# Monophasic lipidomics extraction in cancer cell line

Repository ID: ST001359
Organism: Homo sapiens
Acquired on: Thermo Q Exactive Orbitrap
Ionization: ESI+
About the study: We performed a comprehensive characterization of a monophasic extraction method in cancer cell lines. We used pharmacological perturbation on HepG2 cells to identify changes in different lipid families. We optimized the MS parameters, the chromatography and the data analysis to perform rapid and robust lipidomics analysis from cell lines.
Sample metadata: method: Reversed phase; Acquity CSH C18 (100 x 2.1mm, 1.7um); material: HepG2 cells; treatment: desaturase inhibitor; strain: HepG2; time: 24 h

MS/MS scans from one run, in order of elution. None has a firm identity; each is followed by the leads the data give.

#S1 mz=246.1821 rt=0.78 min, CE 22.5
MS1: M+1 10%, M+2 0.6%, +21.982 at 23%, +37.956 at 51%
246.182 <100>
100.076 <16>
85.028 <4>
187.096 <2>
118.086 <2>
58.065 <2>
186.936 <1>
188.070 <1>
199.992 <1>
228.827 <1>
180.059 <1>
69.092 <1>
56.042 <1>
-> Low-mass fragments fit 118.086 C5H12NO2+, 85.028 C4H5O2+, 58.065 C3H8N+. Ranked ion formulas (unconfirmed): C11H24N3O3+ (51% of fragment height).

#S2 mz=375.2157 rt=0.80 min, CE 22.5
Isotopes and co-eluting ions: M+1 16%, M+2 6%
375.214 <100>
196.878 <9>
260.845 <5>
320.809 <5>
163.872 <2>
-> Ion formula probably C17H36KO6+. This ion alone may not settle the call.

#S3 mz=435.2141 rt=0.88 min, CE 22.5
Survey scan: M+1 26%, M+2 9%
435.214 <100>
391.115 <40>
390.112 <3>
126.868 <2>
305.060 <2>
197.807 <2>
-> The ion is C22H36KO6+. This ion alone may not settle the call.

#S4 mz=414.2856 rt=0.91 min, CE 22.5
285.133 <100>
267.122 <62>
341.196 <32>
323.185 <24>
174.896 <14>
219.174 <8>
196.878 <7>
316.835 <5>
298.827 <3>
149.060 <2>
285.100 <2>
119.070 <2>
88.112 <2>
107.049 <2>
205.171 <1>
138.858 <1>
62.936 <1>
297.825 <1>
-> Likely CC(C)(C)c1cc(CCC(=O)OCC(CO)(CO)CO)cc(C(C)(C)C)c1O (C22H36O6, [M+NH4]+). The spectrum may be mixed.
Ranked candidates for C22H36O6 [M+NH4]+: CC(C)(C)c1cc(CCC(=O)OCC(CO)(CO)CO)cc(C(C)(C)C)c1O 76%; not listed 24%
Fragment ions: 219.174 C15H23O+ from *Cc1cc(C(C)(C)C)c(O)c(C(C)(C)C)c1; 285.133 C14H21O6+ loss of C8H19N; 341.196 C18H29O6+ from *c1cc(CCC(=O)OCC(CO)(CO)CO)cc(C(C)(C)C)c1O

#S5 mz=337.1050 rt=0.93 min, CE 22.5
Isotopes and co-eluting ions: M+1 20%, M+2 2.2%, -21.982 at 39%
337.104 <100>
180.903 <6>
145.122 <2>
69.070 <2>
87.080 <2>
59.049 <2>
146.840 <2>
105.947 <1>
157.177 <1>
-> The ion is C18H18NaO5+. This ion alone may not settle the call.

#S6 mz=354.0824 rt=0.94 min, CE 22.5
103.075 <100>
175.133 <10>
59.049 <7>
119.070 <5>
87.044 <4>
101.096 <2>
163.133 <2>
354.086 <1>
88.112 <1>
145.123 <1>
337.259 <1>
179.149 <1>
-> Low-mass fragments fit 59.049 C3H7O+. Ranked ion formulas (unconfirmed): C16H20NO4S2+ (92% of fragment height). The spectrum may be mixed.

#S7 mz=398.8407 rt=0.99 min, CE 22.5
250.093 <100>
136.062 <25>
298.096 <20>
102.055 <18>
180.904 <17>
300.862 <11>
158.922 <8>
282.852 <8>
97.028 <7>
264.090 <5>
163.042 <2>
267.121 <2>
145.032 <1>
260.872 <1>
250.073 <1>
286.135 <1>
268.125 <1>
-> Low-mass fragments fit 102.055 C4H8NO2+. The spectrum may be mixed.

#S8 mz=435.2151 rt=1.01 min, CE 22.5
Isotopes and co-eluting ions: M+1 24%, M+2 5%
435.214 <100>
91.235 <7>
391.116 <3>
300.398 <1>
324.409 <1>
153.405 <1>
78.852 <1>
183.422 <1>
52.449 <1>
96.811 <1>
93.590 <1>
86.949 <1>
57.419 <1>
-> Ion formula probably C22H36KO6+. This ion alone may not settle the call.

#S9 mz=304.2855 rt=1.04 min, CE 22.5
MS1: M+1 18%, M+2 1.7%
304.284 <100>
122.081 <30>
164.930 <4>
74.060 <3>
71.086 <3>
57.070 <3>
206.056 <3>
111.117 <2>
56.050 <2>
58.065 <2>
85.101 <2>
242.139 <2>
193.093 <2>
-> Ion C17H38NO3+, likely [M+H]+ of C17H37NO3; structure open.
Ranked candidates for C17H37NO3 [M+H]+: N,N-bis(2-hydroxyethyl)tridecan-1-amine oxide, CCCCCCCCCCCCC[N+]([O-])(CCO)CCO 51%; CCCCCCCCCCCC(C)[N+]([O-])(CCO)CCO (in silico) 3%; not listed 46%
Fragment ions: 56.050 C3H6N+; 57.070 C4H9+; 58.065 C3H8N+; 71.086 C5H11+; 74.060 C3H8NO+; 85.101 C6H13+; 111.117 C8H15+ loss of C9H23NO3; 122.081 C4H12NO3+ loss of C13H26; 304.284 C17H38NO3+ precursor

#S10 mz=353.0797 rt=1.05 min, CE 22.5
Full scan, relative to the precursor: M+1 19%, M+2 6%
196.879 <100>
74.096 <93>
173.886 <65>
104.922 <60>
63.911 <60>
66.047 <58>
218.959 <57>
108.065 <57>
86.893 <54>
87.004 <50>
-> Ion formula probably C18H18KO5+. This ion alone may not settle the call. Much of the strong signal is not assigned to this ion.

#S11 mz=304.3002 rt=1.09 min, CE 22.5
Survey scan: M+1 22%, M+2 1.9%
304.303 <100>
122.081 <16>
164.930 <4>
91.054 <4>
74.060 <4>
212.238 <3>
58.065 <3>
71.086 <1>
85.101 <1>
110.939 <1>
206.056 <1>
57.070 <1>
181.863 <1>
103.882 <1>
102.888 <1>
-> Low-mass fragments fit 91.054 C7H7+, 85.101 C6H13+, 74.060 C3H8NO+, 71.086 C5H11+, 58.065 C3H8N+, 57.070 C4H9+.

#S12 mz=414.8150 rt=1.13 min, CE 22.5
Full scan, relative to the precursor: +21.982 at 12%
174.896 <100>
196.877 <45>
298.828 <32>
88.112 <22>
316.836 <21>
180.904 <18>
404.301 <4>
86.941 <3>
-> Likely inorganic or metal-containing ion.

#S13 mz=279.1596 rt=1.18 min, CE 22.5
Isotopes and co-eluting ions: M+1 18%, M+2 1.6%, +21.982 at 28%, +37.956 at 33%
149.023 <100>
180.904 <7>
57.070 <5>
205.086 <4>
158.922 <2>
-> Ion C16H23O4+, likely [M+H]+ of C16H22O4; structure open.
Ranked candidates for C16H22O4 [M+H]+: Dibutyl phthalate, CCCCOC(=O)c1ccccc1C(=O)OCCCC 38%; Butyl isobutyl phthalate, CCCCOC(=O)c1ccccc1C(=O)OCC(C)C 12%; Octyl hydrogen phthalate, CCCCCCCCOC(=O)c1ccccc1C(=O)O 8%; Diisobutyl phthalate, CC(C)COC(=O)c1ccccc1C(=O)OCC(C)C 4%; not listed 38%
Fragment ions: 57.070 C4H9+; 149.023 C8H5O3+ loss of C8H18O

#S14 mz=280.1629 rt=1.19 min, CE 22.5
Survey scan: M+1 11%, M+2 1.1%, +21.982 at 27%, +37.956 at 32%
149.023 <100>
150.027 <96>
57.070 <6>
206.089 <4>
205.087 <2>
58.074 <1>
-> Ion C16H23O4+, likely [M+H]+ of C16H22O4; structure open. Likely class: Benzene and substituted derivatives. The selected precursor is its M+1 isotope peak.

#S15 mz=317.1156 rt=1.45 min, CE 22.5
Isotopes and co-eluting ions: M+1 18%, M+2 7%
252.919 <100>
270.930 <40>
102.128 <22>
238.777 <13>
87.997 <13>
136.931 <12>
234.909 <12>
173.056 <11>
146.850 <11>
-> The ion is C16H22KO4+. This ion alone may not settle the call. Much of the strong signal is not assigned to this ion.

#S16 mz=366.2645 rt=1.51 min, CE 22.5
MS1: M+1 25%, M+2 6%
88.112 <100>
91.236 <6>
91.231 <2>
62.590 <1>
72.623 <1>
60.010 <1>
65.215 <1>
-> Ion formula probably C21H36NO4+. A better scan would help confirm this.
Ranked candidates for C21H32O4 [M+NH4]+: CC(=O)C1(O)CCC2C3CCC4CC(O)CCC4(C)C3C(=O)CC21C 11%; not listed 89%
Fragment ions: 88.112 C5H14N+

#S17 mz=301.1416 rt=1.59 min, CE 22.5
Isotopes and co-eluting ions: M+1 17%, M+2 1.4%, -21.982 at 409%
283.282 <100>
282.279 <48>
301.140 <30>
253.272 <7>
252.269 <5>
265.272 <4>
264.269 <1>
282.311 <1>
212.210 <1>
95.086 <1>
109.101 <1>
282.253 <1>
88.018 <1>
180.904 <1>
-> The ion is C16H22NaO4+. This ion alone may not settle the call. Much of the strong signal is not assigned to this ion.

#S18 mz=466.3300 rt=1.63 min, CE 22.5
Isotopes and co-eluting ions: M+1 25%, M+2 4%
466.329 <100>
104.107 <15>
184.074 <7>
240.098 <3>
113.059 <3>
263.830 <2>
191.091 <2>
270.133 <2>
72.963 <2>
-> A weak lead: LPC O-15:1, C23H48NO6P, [M+H]+.
Fragment ions: 104.107 C5H14NO+; 113.059 C6H9O2+; 184.074 C5H15NO4P+; 466.329 C23H49NO6P+ precursor

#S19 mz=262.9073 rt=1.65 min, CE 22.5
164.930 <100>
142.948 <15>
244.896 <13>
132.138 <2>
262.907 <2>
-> Likely inorganic or metal-containing ion.

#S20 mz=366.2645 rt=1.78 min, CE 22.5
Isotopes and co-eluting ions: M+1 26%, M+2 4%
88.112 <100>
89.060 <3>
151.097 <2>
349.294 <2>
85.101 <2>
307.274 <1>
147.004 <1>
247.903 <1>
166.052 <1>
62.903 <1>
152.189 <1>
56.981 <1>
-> Ion formula probably C21H36NO4+.
Ranked candidates for C21H35NO4 [M+H]+: CCCCCCCCCCCCNC(Cc1ccc(O)c(O)c1)C(=O)O 7%; not listed 93%
Fragment ions: 88.112 C5H14N+

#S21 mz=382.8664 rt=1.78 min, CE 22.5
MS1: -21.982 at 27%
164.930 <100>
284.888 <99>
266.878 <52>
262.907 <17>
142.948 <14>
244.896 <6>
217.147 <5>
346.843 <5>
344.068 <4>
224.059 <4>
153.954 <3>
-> Likely inorganic or metal-containing ion.

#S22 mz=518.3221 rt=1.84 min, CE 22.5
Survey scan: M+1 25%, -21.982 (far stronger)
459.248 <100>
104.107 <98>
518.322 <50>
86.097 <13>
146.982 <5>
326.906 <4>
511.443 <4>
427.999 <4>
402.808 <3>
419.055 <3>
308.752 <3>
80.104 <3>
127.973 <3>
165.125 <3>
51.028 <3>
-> Likely the lipid LPC 16:0 (C24H50NO7P, [M+Na]+).
Fragment ions: 86.097 C5H12N+; 104.107 C5H14NO+; 146.982 C2H5NaO4P+; 459.248 C21H41NaO7P+ loss of C3H9N; 518.322 C24H50NNaO7P+ precursor

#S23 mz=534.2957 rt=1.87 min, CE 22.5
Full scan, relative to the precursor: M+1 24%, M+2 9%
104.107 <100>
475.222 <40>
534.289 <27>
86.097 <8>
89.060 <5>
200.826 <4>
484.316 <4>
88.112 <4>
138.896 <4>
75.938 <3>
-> Likely the lipid LPC 16:0 (C24H50NO7P, [M+K]+).
Fragment ions: 86.097 C5H12N+; 88.112 C5H14N+; 104.107 C5H14NO+; 475.222 C21H41KO7P+ loss of C3H9N

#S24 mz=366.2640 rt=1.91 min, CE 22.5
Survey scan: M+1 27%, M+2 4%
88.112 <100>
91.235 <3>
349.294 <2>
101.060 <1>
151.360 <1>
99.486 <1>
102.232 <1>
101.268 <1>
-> Ion formula probably C21H36NO4+.
Fragment ions: 88.112 C5H14N+

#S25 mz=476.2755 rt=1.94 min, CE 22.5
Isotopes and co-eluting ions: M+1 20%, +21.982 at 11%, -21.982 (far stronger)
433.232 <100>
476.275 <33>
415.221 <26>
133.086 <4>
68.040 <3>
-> A weak lead: LPE 16:0, C21H44NO7P, [M+Na]+.
Fragment ions: 133.086 C6H13O3+; 415.221 C19H37NaO6P+ loss of C2H7NO; 433.232 C19H39NaO7P+ loss of C2H5N; 476.275 C21H44NNaO7P+ precursor
